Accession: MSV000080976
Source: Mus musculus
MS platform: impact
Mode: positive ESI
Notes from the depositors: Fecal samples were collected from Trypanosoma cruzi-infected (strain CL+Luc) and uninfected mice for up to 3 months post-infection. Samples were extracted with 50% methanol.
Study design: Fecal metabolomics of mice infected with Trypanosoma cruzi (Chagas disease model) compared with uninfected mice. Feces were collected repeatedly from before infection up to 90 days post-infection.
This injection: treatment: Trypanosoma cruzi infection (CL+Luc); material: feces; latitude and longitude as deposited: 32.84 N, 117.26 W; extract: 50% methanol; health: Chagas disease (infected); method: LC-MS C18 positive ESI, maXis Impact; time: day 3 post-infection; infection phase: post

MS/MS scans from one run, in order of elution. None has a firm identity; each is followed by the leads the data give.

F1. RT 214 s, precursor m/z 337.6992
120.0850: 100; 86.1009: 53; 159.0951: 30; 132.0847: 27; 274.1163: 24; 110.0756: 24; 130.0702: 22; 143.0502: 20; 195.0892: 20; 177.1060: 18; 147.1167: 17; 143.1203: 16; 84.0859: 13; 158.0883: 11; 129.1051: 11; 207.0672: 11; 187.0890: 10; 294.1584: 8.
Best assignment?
Not annotated.

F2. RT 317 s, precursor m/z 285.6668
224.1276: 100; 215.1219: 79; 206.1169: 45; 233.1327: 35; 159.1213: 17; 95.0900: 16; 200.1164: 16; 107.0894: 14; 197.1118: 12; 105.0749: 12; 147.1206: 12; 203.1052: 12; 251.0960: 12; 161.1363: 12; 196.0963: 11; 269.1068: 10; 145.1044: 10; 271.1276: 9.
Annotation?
Not annotated.

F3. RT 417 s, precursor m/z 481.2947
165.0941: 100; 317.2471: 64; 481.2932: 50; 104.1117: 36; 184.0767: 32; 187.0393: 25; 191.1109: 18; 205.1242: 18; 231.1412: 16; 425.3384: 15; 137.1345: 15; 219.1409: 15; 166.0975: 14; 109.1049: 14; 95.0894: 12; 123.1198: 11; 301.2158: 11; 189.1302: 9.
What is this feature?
No annotation.

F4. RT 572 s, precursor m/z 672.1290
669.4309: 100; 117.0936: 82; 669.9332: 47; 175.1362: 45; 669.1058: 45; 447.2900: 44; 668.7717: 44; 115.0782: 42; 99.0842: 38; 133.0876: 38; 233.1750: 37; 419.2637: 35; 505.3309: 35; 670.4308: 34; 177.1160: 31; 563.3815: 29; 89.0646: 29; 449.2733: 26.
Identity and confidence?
No annotation.
